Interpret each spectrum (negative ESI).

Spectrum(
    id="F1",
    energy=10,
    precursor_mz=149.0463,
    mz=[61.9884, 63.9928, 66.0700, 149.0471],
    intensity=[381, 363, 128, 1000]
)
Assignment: Ion formula probably C6H13S2-. It comes off at 4.8 min.

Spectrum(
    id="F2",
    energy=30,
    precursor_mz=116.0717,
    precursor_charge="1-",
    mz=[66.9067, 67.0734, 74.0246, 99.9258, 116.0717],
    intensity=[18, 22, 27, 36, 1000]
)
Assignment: Ion C5H10NO2-, likely [M-H]- of C5H11NO2; structure open. It comes off at 4.8 min.

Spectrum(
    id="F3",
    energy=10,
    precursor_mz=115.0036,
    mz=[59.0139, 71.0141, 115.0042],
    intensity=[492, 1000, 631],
    assignment=["C2H3O2- (C2O2 lost)", "C3H3O2- (CO2 lost)", "C4H3O4- (precursor)"]
)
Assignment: Ion formula probably C4H3O4-. It comes off at 4.8 min.

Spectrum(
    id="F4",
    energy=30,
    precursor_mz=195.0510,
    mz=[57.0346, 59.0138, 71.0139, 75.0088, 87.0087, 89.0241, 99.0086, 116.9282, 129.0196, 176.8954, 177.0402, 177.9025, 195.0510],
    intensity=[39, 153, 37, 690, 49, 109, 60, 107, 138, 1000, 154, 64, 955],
    assignment=["", "C2H3O2- (C4H8O5 lost)", "", "C2H3O3- (C4H8O4 lost)", "C3H3O3- (C3H8O4 lost)", "C3H5O3- (C3H6O4 lost)", "C4H3O3- (C2H8O4 lost)", "", "C5H5O4- (CH6O3 lost)", "", "C6H9O6- (H2O lost)", "", "C6H11O7- (precursor)"]
)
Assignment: Composition C6H11O7-; not identified further. Likely class: Organooxygen compounds. This scan alone may not settle the call. The spectrum may be mixed. It comes off at 4.8 min.

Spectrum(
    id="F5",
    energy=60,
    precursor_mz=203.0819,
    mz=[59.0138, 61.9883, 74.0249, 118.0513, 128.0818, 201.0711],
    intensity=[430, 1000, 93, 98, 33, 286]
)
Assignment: By mass alone: 74.0249 C2H4NO2-, 59.0138 C2H3O2-. The spectrum may be mixed. It comes off at 4.8 min.

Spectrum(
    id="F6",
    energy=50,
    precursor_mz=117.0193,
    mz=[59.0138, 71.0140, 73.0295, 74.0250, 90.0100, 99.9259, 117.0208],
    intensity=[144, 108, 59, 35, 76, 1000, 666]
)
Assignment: Composition C4H5O4-; not identified further. The spectrum may be mixed. It comes off at 4.8 min.

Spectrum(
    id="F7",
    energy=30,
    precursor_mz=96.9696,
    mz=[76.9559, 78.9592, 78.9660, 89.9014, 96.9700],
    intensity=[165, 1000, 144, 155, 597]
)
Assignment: Likely inorganic or metal-containing ion. The spectrum may be mixed. It comes off at 4.8 min.

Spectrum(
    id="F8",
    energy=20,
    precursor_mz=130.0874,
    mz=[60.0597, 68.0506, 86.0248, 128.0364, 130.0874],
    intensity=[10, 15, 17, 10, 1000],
    assignment=["", "C4H6N- (C2H6O2 lost)", "C3H4NO2- (C3H8 lost)", "", "C6H12NO2- (precursor)"]
)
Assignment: Ion C6H12NO2-, likely [M-H]- of C6H13NO2; structure open. It comes off at 4.8 min.
Chance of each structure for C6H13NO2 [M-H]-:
Leucine, CC(C)CC(N)C(=O)O (0.36)
not listed (0.64)

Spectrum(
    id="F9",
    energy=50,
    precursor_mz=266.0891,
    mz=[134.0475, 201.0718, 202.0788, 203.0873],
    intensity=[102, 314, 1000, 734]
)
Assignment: Ion formula probably C10H12N5O4-. Some main peaks are unassigned, so the spectrum may be mixed. It comes off at 4.8 min.

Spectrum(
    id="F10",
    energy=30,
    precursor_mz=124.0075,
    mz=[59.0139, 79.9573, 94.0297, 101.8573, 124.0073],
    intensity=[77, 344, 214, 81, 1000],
    assignment=["C2H3O2- (H3NOS lost)", "", "", "", "C2H6NO3S- (precursor)"]
)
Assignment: [M-H]- of C2H7NO3S, probably Taurine, NCCS(=O)(=O)O. Likely class: Organic sulfonic acids and derivatives. It comes off at 4.8 min.
Chance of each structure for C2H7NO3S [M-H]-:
Taurine, NCCS(=O)(=O)O (0.83)
dimethylsulfamic acid, CN(C)S(=O)(=O)O (0.05)
not listed (0.12)

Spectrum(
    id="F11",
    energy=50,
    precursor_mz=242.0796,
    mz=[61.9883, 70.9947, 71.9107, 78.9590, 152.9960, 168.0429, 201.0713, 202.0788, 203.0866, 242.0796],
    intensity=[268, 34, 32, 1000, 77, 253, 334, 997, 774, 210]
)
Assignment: Ion formula probably C7H17NO6P-. Some main peaks are unassigned, so the spectrum may be mixed. It comes off at 4.8 min.

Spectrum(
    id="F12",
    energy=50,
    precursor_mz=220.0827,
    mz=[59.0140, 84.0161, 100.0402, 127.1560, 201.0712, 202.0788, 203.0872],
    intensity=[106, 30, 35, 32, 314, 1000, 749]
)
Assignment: Ion formula probably C8H14NO6-. Another ion of the same compound would help confirm this. Some main peaks are unassigned, so the spectrum may be mixed. It comes off at 4.8 min.

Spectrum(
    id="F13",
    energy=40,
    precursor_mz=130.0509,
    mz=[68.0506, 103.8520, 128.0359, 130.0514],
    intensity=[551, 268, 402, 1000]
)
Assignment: Composition C5H8NO3-; not identified further. The spectrum may be mixed. It comes off at 4.8 min.

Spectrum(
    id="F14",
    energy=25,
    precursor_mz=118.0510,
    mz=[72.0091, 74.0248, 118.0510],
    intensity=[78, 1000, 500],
    assignment=["C2H2NO2- (C2H6O lost)", "C2H4NO2- glycinate", "C4H8NO3- (precursor)"]
)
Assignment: [M-H]- of C4H9NO3, probably threonine, CC(O)C(N)C(=O)O. Likely class: Carboxylic acids and derivatives. It comes off at 4.8 min.
Chance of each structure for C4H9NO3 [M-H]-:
threonine, CC(O)C(N)C(=O)O (0.80)
1-amino-1,3-dihydroxybutan-2-one, CC(O)C(=O)C(N)O (0.04)
not listed (0.16)

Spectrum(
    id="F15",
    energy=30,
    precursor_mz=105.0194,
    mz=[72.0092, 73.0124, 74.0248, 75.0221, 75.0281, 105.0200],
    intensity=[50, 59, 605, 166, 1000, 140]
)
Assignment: Composition C3H5O4-; not identified further. Some main peaks are unassigned, so the spectrum may be mixed. The spectrum may be mixed. It comes off at 4.8 min.

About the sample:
Mass spectrometer: Thermo Orbitrap Exploris 120
Preparation in this study: Cells extracted with cold 80% methanol, sonicated, dried and reconstituted. HILIC (Z-HILIC) LC with Orbitrap Exploris 120, negative ESI, full scan m/z 70-1050 at 120000 resolution, data-dependent MS2.
Sample: run type: pooled QC; material: Tumor cells; chromatography: HILIC; Atlantis Premier BEH Z-HILIC Column (2.1 × 100 mm, 1.7 μm)
Study: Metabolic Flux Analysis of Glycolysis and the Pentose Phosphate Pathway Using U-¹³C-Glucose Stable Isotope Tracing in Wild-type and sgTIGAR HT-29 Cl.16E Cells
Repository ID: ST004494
